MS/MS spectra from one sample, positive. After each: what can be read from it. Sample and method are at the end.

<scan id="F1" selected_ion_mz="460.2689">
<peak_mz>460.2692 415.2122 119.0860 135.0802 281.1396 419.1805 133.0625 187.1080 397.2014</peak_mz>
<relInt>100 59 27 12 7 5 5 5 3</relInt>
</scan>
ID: Losses from the precursor: C2H7N to 415.2122. Peaks explained: 415.2122 C24H31O6+, 397.2014 C24H29O5+, 281.1396 C15H21O5+, 135.0802 C9H11O+, 119.0860 C9H11+. Ion formula probably C26H38NO6+. Retention time: 1.1 min.

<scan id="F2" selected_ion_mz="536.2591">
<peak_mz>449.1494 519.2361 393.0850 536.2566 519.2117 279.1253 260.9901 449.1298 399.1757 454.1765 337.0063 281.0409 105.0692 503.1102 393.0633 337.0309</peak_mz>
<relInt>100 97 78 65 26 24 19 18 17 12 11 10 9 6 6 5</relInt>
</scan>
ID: Losses from the precursor: NH3 to 519.2361. Tentative formulas, best first: C32H39FNO3S+ 0.13. Retention time: 1.1 min.

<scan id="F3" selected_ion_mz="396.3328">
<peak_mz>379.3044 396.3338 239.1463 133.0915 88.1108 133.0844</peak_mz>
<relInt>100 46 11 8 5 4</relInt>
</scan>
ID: Ion C20H46NO6+, likely [M+NH4]+ of C20H42O6; structure open. This scan alone may not settle the call. Retention time: 1.1 min.
Possible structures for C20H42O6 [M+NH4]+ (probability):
  2-[2-[2-[2-(2-decoxyethoxy)ethoxy]ethoxy]ethoxy]ethanol, CCCCCCCCCCOCCOCCOCCOCCOCCO: 0.32
  CCCCCCC(C)CCOCCOCCOCCOCCOCCO: 0.05
  CCC(C)CCCCCCOCCOCCOCCOCCOCCO: 0.05
  CC(C)CCCC(C)CCOCCOCCOCCOCCOCCO: 0.04
  something else: 0.54

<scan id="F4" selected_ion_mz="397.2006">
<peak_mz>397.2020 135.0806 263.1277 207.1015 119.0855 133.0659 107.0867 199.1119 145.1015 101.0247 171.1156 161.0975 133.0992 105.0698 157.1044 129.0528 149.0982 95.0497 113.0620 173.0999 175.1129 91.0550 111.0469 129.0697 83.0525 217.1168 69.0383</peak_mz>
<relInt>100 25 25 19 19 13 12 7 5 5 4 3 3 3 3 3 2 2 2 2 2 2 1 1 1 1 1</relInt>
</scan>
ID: Ion formula probably C24H29O5+. Retention time: 1.1 min.
Possible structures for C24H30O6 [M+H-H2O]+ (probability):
  Dimethyldibenzylidene sorbitol, Cc1ccc(C2OC3COC(c4ccc(C)c(C)c4)OC3C(C(O)CO)O2)cc1C: 0.10
  Cc1cc(C)cc(C2OC3COC(c4cc(C)cc(C)c4)OC3C(C(O)CO)O2)c1: 0.03
  something else: 0.87

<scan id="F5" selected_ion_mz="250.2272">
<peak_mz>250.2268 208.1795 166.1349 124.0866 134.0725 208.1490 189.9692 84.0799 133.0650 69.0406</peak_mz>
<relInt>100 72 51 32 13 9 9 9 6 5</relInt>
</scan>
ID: Ion formula probably C15H28N3+. This scan alone may not settle the call. Retention time: 1.2 min.

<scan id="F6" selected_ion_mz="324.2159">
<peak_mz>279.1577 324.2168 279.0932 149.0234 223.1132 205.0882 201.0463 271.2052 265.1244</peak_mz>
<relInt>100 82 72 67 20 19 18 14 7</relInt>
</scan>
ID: Ion formula C18H30NO4+; adduct and structure open. This scan alone may not settle the call. Retention time: 1.2 min.

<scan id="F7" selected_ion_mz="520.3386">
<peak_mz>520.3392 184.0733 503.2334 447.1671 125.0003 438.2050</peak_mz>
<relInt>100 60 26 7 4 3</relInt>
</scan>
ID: Ion C26H51NO7P+, likely [M+H]+ of C26H50NO7P; structure open. Class: Glycerophospholipids. Retention time: 1.2 min.

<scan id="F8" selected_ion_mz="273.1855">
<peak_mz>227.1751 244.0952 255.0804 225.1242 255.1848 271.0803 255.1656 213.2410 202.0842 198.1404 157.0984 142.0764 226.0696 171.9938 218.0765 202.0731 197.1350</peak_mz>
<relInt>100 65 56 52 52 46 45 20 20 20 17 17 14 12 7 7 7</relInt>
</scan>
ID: Ion formula C18H25O2+; adduct and structure open. This scan alone may not settle the call. Retention time: 1.2 min.

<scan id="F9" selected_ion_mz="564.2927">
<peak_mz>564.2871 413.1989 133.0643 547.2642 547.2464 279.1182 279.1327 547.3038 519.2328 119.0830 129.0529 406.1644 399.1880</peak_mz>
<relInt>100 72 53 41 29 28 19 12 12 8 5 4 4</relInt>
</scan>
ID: Tentative formulas, best first: C28H42N3O9+ 0.09. Retention time: 1.2 min.

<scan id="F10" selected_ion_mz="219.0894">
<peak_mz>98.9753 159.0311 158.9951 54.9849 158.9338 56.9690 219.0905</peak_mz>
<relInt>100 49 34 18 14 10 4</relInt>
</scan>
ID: Reads as metal adduct ion. Retention time: 1.2 min.

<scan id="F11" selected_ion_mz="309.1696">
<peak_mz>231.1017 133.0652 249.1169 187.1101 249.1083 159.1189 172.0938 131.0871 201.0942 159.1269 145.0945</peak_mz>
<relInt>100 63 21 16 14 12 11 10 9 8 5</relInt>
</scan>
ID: Ion formula probably C17H25O5+. This scan alone may not settle the call. Retention time: 1.3 min.

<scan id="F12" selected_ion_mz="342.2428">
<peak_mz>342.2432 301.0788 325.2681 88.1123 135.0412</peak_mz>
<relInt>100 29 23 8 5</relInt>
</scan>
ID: Ion formula probably C22H32NO2+. Retention time: 1.3 min.

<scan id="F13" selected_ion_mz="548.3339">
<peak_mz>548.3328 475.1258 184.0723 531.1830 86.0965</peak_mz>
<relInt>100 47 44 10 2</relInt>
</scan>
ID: Ion formula probably C27H51NO8P+. This scan alone may not settle the call. Retention time: 1.3 min.

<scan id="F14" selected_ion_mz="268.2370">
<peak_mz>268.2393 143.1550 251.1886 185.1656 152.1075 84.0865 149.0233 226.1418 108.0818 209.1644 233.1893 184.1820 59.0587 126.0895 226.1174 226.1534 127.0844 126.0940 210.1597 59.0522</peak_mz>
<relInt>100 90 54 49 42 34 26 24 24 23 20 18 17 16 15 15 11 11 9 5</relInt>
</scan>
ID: Losses from the precursor: C3H9N to 209.1644. Fragments with one fitting formula: 143.1550 C8H19N2+. Retention time: 1.3 min.

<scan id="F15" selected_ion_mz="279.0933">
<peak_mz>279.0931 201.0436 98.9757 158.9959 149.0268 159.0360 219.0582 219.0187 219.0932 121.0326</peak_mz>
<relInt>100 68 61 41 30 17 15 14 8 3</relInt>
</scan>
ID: Ion formula C18H16OP+; adduct and structure open. Some main peaks are unassigned, so the spectrum may be mixed. Retention time: 1.3 min.

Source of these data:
Run type: pooled QC
Method: positive ion mode
Dataset: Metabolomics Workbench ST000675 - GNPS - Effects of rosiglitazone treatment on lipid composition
